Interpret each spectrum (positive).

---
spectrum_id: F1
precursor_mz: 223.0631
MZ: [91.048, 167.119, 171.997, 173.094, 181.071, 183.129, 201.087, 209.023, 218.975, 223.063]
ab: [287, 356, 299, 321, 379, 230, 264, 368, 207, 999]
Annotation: Likely siloxane background ion. A better scan would help confirm this. Confidence 0.93. Retention time: 253 s.

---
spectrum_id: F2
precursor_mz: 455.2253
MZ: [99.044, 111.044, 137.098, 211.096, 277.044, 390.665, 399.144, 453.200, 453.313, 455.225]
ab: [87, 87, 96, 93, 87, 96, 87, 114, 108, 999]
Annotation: Best ion formula, uncertain: C21H36NaO9+. A better scan would help confirm this. Retention time: 247 s.

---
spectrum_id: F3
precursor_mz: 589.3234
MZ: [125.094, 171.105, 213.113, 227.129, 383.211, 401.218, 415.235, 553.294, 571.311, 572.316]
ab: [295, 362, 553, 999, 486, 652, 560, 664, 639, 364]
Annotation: Ion formula C29H49O12+; adduct and structure open. A better scan would help confirm this. Retention time: 294 s.

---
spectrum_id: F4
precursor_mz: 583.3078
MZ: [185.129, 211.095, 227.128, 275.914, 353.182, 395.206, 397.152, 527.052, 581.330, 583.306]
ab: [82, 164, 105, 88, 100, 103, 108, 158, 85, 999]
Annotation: Ion formula C28H48NaO11+; adduct and structure open. Another ion of the same compound would help confirm this. Retention time: 289 s.

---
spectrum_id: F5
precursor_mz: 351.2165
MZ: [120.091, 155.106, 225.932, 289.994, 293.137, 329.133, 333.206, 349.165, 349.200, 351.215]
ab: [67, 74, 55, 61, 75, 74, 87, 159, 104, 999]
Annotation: Best ion formula, uncertain: C20H31O5+. Retention time: 192 s.

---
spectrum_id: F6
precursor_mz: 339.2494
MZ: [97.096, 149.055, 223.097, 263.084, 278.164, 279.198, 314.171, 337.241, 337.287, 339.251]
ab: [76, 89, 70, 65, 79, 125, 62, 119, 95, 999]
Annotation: Best ion formula, uncertain: C18H36NaO4+. A better scan would help confirm this. Retention time: 326 s.

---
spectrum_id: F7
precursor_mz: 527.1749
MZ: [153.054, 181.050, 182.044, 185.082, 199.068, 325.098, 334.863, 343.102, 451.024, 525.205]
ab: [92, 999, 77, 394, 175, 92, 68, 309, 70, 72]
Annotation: Likely formula C24H30O13 ([M+H]+, ion C24H31O13+). A better scan would help confirm this. Confidence 0.78. Retention time: 188 s.
Annotated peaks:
  343.102: C15H19O9+
  181.050: C9H9O4+
  153.054: C8H9O3+
Structure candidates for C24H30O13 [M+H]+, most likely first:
  19% COc1cc(C(=O)OCC2OC(Oc3cc(OC)c(OC)c(OC)c3)C(O)C(O)C2O)cc(OC)c1O
  3% COc1cc(OC)c(OC2OC(COC(=O)c3cc(OC)c(O)c(OC)c3)C(O)C(O)C2O)c(OC)c1 (in silico)
  78% something else

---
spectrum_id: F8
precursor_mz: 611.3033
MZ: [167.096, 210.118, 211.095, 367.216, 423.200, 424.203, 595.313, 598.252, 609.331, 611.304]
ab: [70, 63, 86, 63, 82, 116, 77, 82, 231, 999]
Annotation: Best ion formula, uncertain: C29H48NaO12+. A better scan would help confirm this. Retention time: 295 s.

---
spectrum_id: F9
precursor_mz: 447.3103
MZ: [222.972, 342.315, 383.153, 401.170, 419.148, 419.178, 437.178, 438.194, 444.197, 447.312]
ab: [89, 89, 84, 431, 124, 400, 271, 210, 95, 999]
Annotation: Best ion formula, uncertain: C27H43O5+. Much of the strong signal is not assigned to this ion. Retention time: 344 s.

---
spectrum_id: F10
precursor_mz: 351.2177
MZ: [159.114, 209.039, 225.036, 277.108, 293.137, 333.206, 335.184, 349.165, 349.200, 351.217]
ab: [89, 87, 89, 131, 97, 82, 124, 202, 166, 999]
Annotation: Best ion formula, uncertain: C20H31O5+. A better scan would help confirm this. Retention time: 197 s.

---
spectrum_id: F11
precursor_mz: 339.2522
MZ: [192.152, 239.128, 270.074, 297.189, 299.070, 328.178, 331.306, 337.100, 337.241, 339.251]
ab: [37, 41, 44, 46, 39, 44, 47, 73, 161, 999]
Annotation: Best ion formula, uncertain: C20H35O4+. A better scan would help confirm this. Retention time: 319 s.

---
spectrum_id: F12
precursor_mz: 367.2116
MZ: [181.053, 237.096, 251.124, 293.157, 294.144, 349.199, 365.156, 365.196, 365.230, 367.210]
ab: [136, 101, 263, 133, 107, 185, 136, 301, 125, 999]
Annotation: Best ion formula, uncertain: C20H31O6+. Retention time: 192 s.

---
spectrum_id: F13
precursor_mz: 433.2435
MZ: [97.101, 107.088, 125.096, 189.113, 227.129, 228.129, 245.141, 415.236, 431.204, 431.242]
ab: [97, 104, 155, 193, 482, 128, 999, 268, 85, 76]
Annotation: Best ion formula, uncertain: C21H37O9+. A better scan would help confirm this. Retention time: 249 s.

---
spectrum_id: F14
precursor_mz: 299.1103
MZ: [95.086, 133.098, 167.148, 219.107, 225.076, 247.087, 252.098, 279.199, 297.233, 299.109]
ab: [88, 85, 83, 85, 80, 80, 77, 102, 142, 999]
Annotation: Best ion formula, uncertain: C12H20NaO7+. A better scan would help confirm this. Retention time: 215 s.

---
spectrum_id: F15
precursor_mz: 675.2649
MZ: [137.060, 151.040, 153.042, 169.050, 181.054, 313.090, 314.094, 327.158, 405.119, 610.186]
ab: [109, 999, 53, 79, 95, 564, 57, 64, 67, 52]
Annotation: Likely formula C34H42O14 ([M+H]+, ion C34H43O14+). Retention time: 203 s.

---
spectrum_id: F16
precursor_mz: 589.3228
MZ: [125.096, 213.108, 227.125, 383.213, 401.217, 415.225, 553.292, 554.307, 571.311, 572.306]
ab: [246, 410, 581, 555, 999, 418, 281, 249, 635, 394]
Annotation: Ion formula C29H49O12+; adduct and structure open. A better scan would help confirm this. Retention time: 293 s.

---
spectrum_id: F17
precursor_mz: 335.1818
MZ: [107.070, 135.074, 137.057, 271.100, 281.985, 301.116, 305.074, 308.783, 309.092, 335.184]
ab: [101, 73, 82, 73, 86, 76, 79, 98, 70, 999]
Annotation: Best ion formula, uncertain: C17H28NaO5+. A better scan would help confirm this. Retention time: 218 s.

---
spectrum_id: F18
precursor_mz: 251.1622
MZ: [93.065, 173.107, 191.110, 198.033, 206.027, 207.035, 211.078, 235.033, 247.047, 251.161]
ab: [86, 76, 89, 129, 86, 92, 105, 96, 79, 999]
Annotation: Best ion formula, uncertain: C13H24NaO3+. A better scan would help confirm this. Retention time: 192 s.

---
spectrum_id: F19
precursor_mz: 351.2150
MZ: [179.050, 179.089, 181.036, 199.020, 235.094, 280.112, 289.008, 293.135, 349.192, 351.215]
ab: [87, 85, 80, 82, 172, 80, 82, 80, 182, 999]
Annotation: Best ion formula, uncertain: C20H31O5+. A better scan would help confirm this. Retention time: 193 s.

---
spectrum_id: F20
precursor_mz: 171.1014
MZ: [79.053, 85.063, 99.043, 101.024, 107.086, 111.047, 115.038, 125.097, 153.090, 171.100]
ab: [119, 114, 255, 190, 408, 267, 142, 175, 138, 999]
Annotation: Ion formula C9H15O3+; adduct and structure open. A better scan would help confirm this. Retention time: 232 s.

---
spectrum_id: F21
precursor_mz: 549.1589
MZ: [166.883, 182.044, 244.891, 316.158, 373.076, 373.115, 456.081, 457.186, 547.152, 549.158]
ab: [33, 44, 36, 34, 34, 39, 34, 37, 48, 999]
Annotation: Best ion formula, uncertain: C24H30NaO13+. Another ion of the same compound would help confirm this. Retention time: 186 s.

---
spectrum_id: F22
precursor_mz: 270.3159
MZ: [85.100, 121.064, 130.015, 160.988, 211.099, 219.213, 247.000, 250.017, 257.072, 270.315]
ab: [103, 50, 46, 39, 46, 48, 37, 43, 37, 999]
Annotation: Best ion formula, uncertain: C18H40N+. Retention time: 392 s.

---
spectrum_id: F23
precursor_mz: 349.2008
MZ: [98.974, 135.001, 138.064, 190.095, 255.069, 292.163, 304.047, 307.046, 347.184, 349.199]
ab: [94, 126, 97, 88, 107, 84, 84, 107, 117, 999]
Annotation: Best ion formula, uncertain: C20H29O5+. A better scan would help confirm this. Retention time: 205 s.

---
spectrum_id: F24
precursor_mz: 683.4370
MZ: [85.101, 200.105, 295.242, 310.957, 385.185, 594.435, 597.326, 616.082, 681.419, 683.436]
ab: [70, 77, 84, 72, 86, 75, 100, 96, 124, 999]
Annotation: Best ion formula, uncertain: C37H63O11+. A better scan would help confirm this. Retention time: 373 s.

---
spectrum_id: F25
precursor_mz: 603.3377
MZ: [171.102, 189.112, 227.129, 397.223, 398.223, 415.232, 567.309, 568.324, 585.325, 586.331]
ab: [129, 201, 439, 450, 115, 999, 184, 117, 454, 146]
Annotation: Best ion formula, uncertain: C30H51O12+. Retention time: 305 s.
Annotated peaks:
  585.325: C30H49O11+ (loss of H2O)
  568.324: C30H48O10+•
  415.232: C21H35O8+
  397.223: C21H33O7+
  189.112: C9H17O4+
  171.102: C9H15O3+

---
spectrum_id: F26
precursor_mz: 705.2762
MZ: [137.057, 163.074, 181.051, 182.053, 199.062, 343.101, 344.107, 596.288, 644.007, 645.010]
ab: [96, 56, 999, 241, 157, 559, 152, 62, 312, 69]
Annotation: Best ion formula, uncertain: C35H45O15+. A better scan would help confirm this. Retention time: 200 s.

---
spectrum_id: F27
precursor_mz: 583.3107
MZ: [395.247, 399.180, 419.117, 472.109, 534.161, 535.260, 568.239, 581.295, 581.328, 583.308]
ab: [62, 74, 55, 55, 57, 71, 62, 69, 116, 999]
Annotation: Best ion formula, uncertain: C28H48NaO11+. Another ion of the same compound would help confirm this. Retention time: 288 s.

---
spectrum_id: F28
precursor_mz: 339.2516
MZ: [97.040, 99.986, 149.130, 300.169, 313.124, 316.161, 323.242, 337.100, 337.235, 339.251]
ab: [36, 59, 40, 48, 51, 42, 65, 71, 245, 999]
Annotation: Best ion formula, uncertain: C20H35O4+. A better scan would help confirm this. Retention time: 325 s.

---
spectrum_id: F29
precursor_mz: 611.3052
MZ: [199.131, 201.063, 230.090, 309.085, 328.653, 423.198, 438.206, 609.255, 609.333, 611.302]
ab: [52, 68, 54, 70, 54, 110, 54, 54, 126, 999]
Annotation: Ion formula C29H48NaO12+; adduct and structure open. A better scan would help confirm this. Retention time: 294 s.

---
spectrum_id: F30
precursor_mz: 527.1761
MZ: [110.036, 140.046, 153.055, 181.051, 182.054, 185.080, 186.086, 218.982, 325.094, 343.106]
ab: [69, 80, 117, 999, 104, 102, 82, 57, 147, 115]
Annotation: Ion formula C24H31O13+; adduct and structure open. A better scan would help confirm this. Retention time: 186 s.

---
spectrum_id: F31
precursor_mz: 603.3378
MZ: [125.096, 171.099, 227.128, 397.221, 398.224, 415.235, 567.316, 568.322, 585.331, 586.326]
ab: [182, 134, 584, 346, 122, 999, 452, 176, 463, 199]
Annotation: Best ion formula, uncertain: C30H51O12+. Another ion of the same compound would help confirm this. Retention time: 304 s.

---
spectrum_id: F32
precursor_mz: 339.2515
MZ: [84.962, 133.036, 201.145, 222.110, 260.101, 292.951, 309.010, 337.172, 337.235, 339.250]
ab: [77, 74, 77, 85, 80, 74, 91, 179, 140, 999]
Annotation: Best ion formula, uncertain: C18H36NaO4+. A better scan would help confirm this. Retention time: 327 s.

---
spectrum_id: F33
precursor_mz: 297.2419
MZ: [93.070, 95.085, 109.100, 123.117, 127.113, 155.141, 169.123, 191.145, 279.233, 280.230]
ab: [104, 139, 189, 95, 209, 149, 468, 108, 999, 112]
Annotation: Ion formula C18H33O3+; adduct and structure open. A better scan would help confirm this. Retention time: 369 s.

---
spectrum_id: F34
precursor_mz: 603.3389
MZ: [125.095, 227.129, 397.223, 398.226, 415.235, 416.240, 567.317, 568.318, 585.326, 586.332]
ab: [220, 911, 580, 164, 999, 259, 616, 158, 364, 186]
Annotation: Best ion formula, uncertain: C30H51O12+. Another ion of the same compound would help confirm this. Retention time: 306 s.
